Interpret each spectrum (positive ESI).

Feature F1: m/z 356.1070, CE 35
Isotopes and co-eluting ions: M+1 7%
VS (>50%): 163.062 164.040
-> The ion is C16H19O9+. The selected precursor is its M+1 isotope peak. Elutes at 17.8 min.

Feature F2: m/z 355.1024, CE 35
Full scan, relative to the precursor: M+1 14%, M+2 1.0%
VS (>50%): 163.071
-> The ion is C16H19O9+. This scan alone may not settle the call. Much of the strong signal is not assigned to this ion. Elutes at 17.8 min.

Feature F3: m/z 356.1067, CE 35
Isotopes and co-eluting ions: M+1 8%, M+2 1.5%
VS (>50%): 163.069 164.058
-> The ion is C16H19O9+. The selected precursor is its M+1 isotope peak. Elutes at 17.8 min.

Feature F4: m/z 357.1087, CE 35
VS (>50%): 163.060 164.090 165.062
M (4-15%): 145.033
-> Best ion formula, uncertain: C16H19O9+. The selected precursor is its M+2 isotope peak. The spectrum may be mixed. Elutes at 17.8 min.

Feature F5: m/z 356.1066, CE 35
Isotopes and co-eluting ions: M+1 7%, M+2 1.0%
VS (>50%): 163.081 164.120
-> Likely Chlorogenic Acid, O=C(C=Cc1ccc(O)c(O)c1)OC1CC(O)(C(=O)O)CC(O)C1O or a close isomer (C16H18O9, [M+H]+). The selected precursor is its M+1 isotope peak. Elutes at 17.8 min.

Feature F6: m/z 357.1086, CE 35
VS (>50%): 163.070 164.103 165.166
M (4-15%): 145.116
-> Best ion formula, uncertain: C16H19O9+. The selected precursor is its M+2 isotope peak. The spectrum may be mixed. Elutes at 17.8 min.

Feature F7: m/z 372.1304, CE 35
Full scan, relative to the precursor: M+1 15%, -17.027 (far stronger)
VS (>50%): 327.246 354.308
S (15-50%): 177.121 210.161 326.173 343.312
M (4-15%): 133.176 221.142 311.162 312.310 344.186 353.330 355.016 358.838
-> The ion is C16H22NO9+. This ion alone may not settle the call. Much of the strong signal is not assigned to this ion. Elutes at 17.8 min.

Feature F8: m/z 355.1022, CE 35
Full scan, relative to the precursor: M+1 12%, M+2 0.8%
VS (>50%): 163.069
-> The ion is C16H19O9+. This scan alone may not settle the call. Much of the strong signal is not assigned to this ion. Elutes at 17.9 min.

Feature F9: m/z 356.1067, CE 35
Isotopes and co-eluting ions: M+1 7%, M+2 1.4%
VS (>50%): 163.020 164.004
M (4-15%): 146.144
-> The ion is C16H19O9+. The selected precursor is its M+1 isotope peak. Elutes at 17.9 min.

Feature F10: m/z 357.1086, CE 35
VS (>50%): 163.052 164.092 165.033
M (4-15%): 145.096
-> Best ion formula, uncertain: C16H19O9+. The selected precursor is its M+2 isotope peak. The spectrum may be mixed. Elutes at 17.9 min.

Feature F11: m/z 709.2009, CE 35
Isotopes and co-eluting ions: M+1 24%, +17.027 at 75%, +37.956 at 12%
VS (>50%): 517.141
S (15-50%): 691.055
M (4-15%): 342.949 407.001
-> Likely Chlorogenic Acid, O=C(C=Cc1ccc(O)c(O)c1)OC1CC(O)(C(=O)O)CC(O)C1O or a close isomer (C16H18O9, [2M+H]+). This ion alone may not settle the call. Elutes at 17.9 min.

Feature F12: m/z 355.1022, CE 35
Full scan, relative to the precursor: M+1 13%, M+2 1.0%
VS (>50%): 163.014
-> The ion is C16H19O9+. This scan alone may not settle the call. Much of the strong signal is not assigned to this ion. Elutes at 17.9 min.

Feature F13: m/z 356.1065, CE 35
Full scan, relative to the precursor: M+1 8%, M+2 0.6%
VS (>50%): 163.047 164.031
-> Likely Chlorogenic Acid, O=C(C=Cc1ccc(O)c(O)c1)OC1CC(O)(C(=O)O)CC(O)C1O or a close isomer (C16H18O9, [M+H]+). The selected precursor is its M+1 isotope peak. Elutes at 17.9 min.

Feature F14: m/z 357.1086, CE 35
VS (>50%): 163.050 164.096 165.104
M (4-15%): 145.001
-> Best ion formula, uncertain: C16H19O9+. The selected precursor is its M+2 isotope peak. The spectrum may be mixed. Elutes at 17.9 min.

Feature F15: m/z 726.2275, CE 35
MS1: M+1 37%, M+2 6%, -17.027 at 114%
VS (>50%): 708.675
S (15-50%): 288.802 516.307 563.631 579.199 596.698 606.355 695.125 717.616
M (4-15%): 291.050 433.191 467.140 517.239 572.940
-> The ion is C32H40NO18+. This ion alone may not settle the call. Much of the strong signal is not assigned to this ion. Elutes at 17.9 min.

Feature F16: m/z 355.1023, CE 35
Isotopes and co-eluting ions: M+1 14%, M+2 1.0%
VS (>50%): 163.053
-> Likely Chlorogenic Acid, O=C(C=Cc1ccc(O)c(O)c1)OC1CC(O)(C(=O)O)CC(O)C1O or a close isomer (C16H18O9, [M+H]+). This scan alone may not settle the call. Elutes at 17.9 min.
Candidates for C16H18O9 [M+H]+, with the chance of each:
- 43% Chlorogenic Acid, O=C(C=Cc1ccc(O)c(O)c1)OC1CC(O)(C(=O)O)CC(O)C1O
- 10% Cryptochlorogenic acid, O=C(C=Cc1ccc(O)c(O)c1)OC1C(O)CC(O)(C(=O)O)CC1O
- 8% 1-Caffeoylquinic acid, O=C(C=Cc1ccc(O)c(O)c1)OC1(C(=O)O)CC(O)C(O)C(O)C1
- 3% O=C(C=Cc1ccc(O)c(O)c1)OC1CC(O)C(C(=O)O)C(O)C1O
- 3% O=C(C=Cc1ccc(O)c(O)c1)OC(=O)C1(O)CC(O)C(O)C(O)C1
- 33% other

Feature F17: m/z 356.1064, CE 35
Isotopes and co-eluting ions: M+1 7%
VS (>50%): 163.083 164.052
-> The ion is C16H19O9+. The selected precursor is its M+1 isotope peak. Elutes at 17.9 min.

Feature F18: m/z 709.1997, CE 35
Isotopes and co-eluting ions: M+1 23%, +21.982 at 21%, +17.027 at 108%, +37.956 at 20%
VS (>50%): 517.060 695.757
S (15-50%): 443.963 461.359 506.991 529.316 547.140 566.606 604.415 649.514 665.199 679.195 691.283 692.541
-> The ion is C32H37O18+. This ion alone may not settle the call. Much of the strong signal is not assigned to this ion. Elutes at 17.9 min.

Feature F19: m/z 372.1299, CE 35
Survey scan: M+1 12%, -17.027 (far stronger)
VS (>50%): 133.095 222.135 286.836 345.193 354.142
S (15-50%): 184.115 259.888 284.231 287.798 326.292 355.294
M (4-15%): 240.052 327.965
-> The ion is C16H22NO9+. This ion alone may not settle the call. Much of the strong signal is not assigned to this ion. Elutes at 17.9 min.

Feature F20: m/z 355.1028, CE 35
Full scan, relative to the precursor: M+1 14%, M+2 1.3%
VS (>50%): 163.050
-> The ion is C16H19O9+. This scan alone may not settle the call. Much of the strong signal is not assigned to this ion. Elutes at 17.9 min.

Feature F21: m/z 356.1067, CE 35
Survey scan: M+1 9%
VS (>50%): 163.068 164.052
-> The ion is C16H19O9+. The selected precursor is its M+1 isotope peak. Elutes at 17.9 min.

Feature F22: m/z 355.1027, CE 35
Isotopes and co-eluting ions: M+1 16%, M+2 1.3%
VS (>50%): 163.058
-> The ion is C16H19O9+. This scan alone may not settle the call. Much of the strong signal is not assigned to this ion. Elutes at 18.0 min.

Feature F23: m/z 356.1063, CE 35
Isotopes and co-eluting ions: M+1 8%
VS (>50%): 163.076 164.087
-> The ion is C16H19O9+. The selected precursor is its M+1 isotope peak. Elutes at 18.0 min.

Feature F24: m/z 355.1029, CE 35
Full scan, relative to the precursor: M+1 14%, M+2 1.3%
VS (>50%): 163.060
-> Likely Chlorogenic Acid, O=C(C=Cc1ccc(O)c(O)c1)OC1CC(O)(C(=O)O)CC(O)C1O or a close isomer (C16H18O9, [M+H]+). This scan alone may not settle the call. Elutes at 18.0 min.
Candidates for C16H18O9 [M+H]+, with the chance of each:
- 43% Chlorogenic Acid, O=C(C=Cc1ccc(O)c(O)c1)OC1CC(O)(C(=O)O)CC(O)C1O
- 10% Cryptochlorogenic acid, O=C(C=Cc1ccc(O)c(O)c1)OC1C(O)CC(O)(C(=O)O)CC1O
- 8% 1-Caffeoylquinic acid, O=C(C=Cc1ccc(O)c(O)c1)OC1(C(=O)O)CC(O)C(O)C(O)C1
- 3% O=C(C=Cc1ccc(O)c(O)c1)OC1CC(O)C(C(=O)O)C(O)C1O
- 3% O=C(C=Cc1ccc(O)c(O)c1)OC(=O)C1(O)CC(O)C(O)C(O)C1
- 33% other

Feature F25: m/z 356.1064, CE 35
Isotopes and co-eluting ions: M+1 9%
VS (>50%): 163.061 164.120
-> Likely Chlorogenic Acid, O=C(C=Cc1ccc(O)c(O)c1)OC1CC(O)(C(=O)O)CC(O)C1O or a close isomer (C16H18O9, [M+H]+). The selected precursor is its M+1 isotope peak. Elutes at 18.0 min.

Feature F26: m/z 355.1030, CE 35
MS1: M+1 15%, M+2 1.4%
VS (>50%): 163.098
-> The ion is C16H19O9+. This scan alone may not settle the call. Elutes at 18.0 min.

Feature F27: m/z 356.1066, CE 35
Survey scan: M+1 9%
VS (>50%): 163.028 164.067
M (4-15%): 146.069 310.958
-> Tentatively Chlorogenic Acid, O=C(C=Cc1ccc(O)c(O)c1)OC1CC(O)(C(=O)O)CC(O)C1O or a related isomer (C16H18O9, [M+H]+). The selected precursor is its M+1 isotope peak. Elutes at 18.0 min.

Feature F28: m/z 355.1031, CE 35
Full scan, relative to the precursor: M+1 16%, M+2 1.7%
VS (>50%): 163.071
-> The ion is C16H19O9+. This scan alone may not settle the call. Much of the strong signal is not assigned to this ion. Elutes at 18.0 min.

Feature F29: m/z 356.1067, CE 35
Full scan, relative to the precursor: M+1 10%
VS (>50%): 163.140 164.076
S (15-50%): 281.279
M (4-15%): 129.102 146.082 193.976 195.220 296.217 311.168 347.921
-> Best ion formula, uncertain: C16H19O9+. The selected precursor is its M+1 isotope peak. Elutes at 18.0 min.

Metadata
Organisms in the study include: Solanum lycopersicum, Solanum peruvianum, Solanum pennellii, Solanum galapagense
Acquired on: LTQ-FT (Thermo Fisher Scientific)
Sample: tissue: fruit; cultivar: LA1408; organism: Solanum galapagense
Project: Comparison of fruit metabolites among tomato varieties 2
